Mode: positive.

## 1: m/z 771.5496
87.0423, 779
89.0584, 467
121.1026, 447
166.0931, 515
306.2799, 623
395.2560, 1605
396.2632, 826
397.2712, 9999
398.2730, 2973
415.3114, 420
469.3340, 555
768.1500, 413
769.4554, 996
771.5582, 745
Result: Best ion formula, uncertain: C48H76NaO6+. This ion alone may not settle the call. Confidence 0.80. It comes off at 6.7 min.

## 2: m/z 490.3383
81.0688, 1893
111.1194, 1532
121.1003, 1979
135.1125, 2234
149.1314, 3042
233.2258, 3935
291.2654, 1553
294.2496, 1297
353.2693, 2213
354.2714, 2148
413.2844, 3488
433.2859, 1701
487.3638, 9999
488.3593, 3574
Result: Best ion formula, uncertain: C25H48NO8+. A better scan would help confirm this. Much of the strong signal is not assigned to this ion. It comes off at 6.7 min.

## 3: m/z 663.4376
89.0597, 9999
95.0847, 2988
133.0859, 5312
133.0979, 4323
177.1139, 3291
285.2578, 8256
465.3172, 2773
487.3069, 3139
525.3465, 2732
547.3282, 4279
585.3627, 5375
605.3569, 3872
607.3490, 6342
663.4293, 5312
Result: Small ions: 95.0847 C7H11+, 89.0597 C4H9O2+. It comes off at 6.7 min.

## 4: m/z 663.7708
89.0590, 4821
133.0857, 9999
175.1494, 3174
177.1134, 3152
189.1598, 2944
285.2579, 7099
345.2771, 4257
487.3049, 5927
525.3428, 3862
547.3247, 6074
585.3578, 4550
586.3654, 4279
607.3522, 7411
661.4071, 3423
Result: Small ions: 89.0590 C4H9O2+. It comes off at 6.8 min.

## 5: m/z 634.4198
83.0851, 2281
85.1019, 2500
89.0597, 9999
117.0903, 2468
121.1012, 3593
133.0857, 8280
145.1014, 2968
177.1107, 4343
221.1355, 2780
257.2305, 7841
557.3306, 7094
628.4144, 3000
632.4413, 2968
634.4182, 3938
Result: Small ions: 145.1014 C11H13+, 121.1012 C9H13+, 89.0597 C4H9O2+, 85.1019 C6H13+, 83.0851 C6H11+. It comes off at 6.8 min.

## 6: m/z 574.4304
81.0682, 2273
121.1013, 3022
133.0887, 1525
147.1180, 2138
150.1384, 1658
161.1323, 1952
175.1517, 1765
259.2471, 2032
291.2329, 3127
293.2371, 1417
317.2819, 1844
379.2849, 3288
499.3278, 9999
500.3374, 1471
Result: Small ions: 161.1323 C12H17+, 121.1013 C9H13+. It comes off at 6.9 min.

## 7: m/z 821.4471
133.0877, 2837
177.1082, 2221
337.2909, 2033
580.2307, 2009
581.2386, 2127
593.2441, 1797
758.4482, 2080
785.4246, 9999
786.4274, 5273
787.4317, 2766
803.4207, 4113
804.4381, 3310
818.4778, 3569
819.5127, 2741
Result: Neutral losses: 2 H2O to 785.4246. It comes off at 6.9 min.

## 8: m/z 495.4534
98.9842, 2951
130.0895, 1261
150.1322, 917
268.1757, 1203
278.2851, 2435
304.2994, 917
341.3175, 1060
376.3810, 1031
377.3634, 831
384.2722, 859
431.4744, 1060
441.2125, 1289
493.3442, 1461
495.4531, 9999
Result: Unknown. It comes off at 8.3 min.

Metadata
Sample origin: Homo sapiens
Acquired on: maXis
Study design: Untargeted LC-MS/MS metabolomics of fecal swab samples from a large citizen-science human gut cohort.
Material: feces
Extract: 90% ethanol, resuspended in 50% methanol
Clinical group: unhealthy (not otherwise specified)
Project: AmericanGut3K dataset
